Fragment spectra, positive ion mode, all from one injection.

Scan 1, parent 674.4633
147.0824		9
149.0609		18
163.1113		75 [C11H15O+]
203.1418		13 [C14H19O+]
219.1752		71 [C15H23O+ (piece *Cc1cc(C(C)(C)C)c(O)c(C(C)(C)C)c1)]
220.1801		13
267.1234		71 [C14H19O5+]
268.1294		16
323.1850		100 [C18H27O5+]
324.1928		37 [C18H28O5+•]
353.1677		12
379.2565		17
415.1749		16
433.1892		38
434.1844		11
471.2372		19
489.2508		63 [C27H37O8+]
490.2497		27
527.3018		49
528.3016		18
545.3110		90 [C31H45O8+]
546.3171		18
ID: Likely CC(C)(C)c1cc(CCC(=O)OCC(CO)(CO)COC(=O)CCc2cc(C(C)(C)C)c(O)c(C(C)(C)C)c2)cc(C(C)(C)C)c1O (C39H60O8, [M+NH4]+). Class: Benzene and substituted derivatives. RT = 6.6 min.
Candidates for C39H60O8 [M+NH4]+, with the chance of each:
0.70 CC(C)(C)c1cc(CCC(=O)OCC(CO)(CO)COC(=O)CCc2cc(C(C)(C)C)c(O)c(C(C)(C)C)c2)cc(C(C)(C)C)c1O
0.30 none of these

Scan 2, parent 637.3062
92.9453		4
147.1179		9
148.1217		8
163.0154		7 [C5H8O4P+]
175.0177		7
195.2035		4
239.0479		6
242.2803		9
261.0131		4
313.7831		6
337.0248		19
338.0247		4
341.1293		5
383.1476		4
393.0907		20
394.0775		4
438.2310		5
581.1913		8
581.2453		54 [C29H43O8P2+ (loss of C4H8)]
582.2520		19 [C29H44O8P2+•]
635.3851		4
637.3008		100 [C33H51O8P2+ (precursor)]
ID: Ion C33H51O8P2+, likely [M+H]+ of C33H50O8P2; structure open. A better scan would help confirm this. RT = 6.8 min.
Candidates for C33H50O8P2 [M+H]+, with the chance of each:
0.35 CC(C)(C)c1ccc(OP2(=O)OCC3(CO2)COP(=O)(Oc2ccc(C(C)(C)C)cc2C(C)(C)C)OC3)c(C(C)(C)C)c1
0.65 none of these

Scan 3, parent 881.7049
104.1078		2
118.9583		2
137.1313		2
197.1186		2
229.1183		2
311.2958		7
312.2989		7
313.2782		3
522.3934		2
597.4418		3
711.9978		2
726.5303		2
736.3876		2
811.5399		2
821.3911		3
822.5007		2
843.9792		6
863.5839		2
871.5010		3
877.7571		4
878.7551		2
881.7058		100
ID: Low-mass fragments fit 104.1078 C5H14NO+. Often a marker: 104.1078 (choline); isomers are possible. No confident formula. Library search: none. RT = 6.9 min

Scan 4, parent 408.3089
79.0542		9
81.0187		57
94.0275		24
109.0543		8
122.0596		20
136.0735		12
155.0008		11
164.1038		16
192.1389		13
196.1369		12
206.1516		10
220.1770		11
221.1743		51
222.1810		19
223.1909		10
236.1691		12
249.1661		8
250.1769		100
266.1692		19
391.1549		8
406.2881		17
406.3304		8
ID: Best ion formula, uncertain: C24H42NO4+. A better scan would help confirm this. RT = 6.9 min

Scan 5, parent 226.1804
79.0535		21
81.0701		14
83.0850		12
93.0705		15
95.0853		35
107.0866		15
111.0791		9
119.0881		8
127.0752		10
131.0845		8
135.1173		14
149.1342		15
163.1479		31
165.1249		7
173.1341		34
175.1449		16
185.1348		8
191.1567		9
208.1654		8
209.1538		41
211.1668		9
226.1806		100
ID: Ion C13H24NO2+, likely [M+H]+ of C13H23NO2; structure open. RT = 7.0 min

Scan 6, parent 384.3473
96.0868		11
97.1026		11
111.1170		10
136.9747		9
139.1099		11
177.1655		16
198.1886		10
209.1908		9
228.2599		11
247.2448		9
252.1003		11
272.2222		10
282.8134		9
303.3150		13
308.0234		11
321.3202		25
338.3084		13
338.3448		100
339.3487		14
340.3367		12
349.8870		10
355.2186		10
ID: Composition C23H46NO3+; not identified further. A better scan would help confirm this. RT = 7.1 min

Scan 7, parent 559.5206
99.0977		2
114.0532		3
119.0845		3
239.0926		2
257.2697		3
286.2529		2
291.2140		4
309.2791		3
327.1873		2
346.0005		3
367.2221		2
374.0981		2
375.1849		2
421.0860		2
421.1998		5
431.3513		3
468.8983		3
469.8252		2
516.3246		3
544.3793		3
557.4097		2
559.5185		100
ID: Best ion formula, uncertain: C34H68N2NaO2+. This ion alone may not settle the call. RT = 7.1 min

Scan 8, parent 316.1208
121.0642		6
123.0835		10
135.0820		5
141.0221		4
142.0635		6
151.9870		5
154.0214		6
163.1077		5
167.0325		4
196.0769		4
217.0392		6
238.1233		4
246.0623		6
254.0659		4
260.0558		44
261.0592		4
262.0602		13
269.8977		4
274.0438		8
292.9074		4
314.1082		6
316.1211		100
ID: Best ion formula, uncertain: C17H19ClN3O+. A better scan would help confirm this. RT = 7.5 min

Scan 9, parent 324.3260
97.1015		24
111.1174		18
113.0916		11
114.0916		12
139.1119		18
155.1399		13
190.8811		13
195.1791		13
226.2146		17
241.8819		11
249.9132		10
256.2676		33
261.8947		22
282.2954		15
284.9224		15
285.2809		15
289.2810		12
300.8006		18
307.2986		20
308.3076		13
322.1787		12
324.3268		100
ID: Best ion formula, uncertain: C21H42NO+. A better scan would help confirm this. RT = 7.6 min

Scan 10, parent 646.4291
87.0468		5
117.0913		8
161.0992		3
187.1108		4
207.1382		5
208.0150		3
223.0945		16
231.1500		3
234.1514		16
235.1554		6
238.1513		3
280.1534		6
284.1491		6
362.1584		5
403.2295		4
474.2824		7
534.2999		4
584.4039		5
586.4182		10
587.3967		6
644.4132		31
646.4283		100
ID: Low-mass fragments fit 117.0913 C6H13O2+. No confident formula. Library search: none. RT = 7.6 min

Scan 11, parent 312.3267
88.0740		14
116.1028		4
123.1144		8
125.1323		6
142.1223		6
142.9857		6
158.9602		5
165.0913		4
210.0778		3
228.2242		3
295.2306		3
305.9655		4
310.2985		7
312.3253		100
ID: Best ion formula, uncertain: C20H42NO+. RT = 7.9 min

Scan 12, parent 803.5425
166.1248		7
184.0760		8
233.1718		5
286.2102		5
299.7368		4
301.1405		17 [C16H22NaO4+]
413.2678		100
414.2723		17
441.2073		4 [C29H29O4+]
539.2266		6
ID: Best ion formula, uncertain: C48H76NaO8+. RT = 7.9 min

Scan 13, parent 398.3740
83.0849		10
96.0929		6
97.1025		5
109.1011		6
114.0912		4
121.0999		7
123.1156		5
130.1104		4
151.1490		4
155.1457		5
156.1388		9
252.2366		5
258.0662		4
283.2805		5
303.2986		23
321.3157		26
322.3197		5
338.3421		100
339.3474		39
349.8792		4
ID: Low-mass fragments fit 156.1388 C9H18NO+, 109.1011 C8H13+, 83.0849 C6H11+. Ranked ion formulas (unconfirmed): C23H48N3O2+ (72% of fragment height). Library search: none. RT = 7.9 min

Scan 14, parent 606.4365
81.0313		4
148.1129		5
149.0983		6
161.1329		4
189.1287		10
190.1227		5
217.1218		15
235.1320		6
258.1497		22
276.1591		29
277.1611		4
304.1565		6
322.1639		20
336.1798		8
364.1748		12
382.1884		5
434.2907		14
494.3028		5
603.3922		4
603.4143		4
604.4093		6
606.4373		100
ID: Low-mass fragments fit 161.1329 C12H17+, 148.1129 C10H14N+. No confident formula. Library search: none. RT = 7.9 min

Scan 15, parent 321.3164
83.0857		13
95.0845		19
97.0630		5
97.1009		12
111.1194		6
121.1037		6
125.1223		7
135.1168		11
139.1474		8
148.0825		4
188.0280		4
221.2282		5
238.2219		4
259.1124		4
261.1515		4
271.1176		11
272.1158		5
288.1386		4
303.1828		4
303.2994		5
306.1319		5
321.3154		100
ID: Low-mass fragments fit 139.1474 C10H19+, 135.1168 C10H15+, 97.1009 C7H13+, 83.0857 C6H11+. Ranked ion formulas (unconfirmed): C22H41O+ (34% of fragment height). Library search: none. RT = 7.9 min

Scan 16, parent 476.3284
97.0321		11
98.9842		21
142.0166		8
220.0389		10
234.1138		11
235.0525		82
236.0602		21
274.1397		9
291.1144		92 [C16H20O3P+]
292.1186		11
347.0365		11
347.1808		55
348.1867		10
403.2395		100 [C24H36O3P+ (loss of C4H11N)]
404.2385		29
435.3814		7
454.7217		7
459.2375		8
459.3024		56 [C28H44O3P+ (loss of NH3)]
460.3102		32 [C28H45O3P+•]
473.3120		8
474.3579		18
ID: [M+NH4]+ of C28H43O3P; best candidate, uncertain: bis(2,4-ditert-butylphenyl) hydrogen phosphite, CC(C)(C)c1ccc(OP(O)Oc2ccc(C(C)(C)C)cc2C(C)(C)C)c(C(C)(C)C)c1. Class: Benzene and substituted derivatives. RT = 7.9 min.
Candidates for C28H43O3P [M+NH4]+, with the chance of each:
0.53 bis(2,4-ditert-butylphenyl) hydrogen phosphite, CC(C)(C)c1ccc(OP(O)Oc2ccc(C(C)(C)C)cc2C(C)(C)C)c(C(C)(C)C)c1
0.47 none of these

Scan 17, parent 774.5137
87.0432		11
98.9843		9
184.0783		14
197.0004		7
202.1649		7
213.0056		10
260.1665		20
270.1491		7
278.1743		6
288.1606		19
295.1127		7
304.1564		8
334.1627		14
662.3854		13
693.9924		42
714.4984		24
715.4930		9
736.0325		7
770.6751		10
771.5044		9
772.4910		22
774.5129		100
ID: Low-mass fragments fit 87.0432 C4H7O2+. No confident formula. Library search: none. RT = 8.2 min

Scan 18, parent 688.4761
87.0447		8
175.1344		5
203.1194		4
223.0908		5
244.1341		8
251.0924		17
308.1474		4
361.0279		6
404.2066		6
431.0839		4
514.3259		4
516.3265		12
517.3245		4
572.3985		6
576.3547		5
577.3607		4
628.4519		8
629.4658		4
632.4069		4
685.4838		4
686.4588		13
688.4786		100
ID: Precursor loses C2H4O2 to 628.4519. Low-mass fragments fit 87.0447 C4H7O2+. No confident formula. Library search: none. RT = 8.2 min

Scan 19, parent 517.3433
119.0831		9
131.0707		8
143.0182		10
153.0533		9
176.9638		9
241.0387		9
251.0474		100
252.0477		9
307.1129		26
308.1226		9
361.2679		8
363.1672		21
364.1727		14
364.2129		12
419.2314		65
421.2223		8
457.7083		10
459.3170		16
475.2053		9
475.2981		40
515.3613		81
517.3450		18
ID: Precursor loses C3H6 to 475.2981. Low-mass fragments fit 131.0707 C6H11O3+. No confident formula. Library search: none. RT = 8.4 min

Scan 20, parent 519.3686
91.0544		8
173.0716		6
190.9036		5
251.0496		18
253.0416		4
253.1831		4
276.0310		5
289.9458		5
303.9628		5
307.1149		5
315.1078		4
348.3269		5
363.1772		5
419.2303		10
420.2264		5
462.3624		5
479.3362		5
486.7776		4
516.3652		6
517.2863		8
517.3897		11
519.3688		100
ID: Low-mass fragments fit 91.0544 C7H7+. Often a marker: 91.0544 (benzyl or tropylium); isomers are possible. No confident formula. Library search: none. RT = 8.4 min

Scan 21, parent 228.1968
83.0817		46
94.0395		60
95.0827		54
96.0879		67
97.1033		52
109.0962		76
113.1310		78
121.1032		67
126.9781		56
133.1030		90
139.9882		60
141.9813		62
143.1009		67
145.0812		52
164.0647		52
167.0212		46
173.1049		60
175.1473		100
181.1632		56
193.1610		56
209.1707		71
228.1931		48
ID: Best ion formula, uncertain: C13H26NO2+. Much of the strong signal is not assigned to this ion. RT = 8.6 min

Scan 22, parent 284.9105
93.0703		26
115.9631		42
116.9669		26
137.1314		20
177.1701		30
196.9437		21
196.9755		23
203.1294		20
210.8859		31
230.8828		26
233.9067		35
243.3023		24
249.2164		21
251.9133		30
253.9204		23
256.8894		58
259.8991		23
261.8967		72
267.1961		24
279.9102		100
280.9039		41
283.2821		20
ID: No confident formula. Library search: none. RT = 8.6 min

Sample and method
MS platform: maXis
Run type: blank
Dataset: AMG 500 09202016
Tags: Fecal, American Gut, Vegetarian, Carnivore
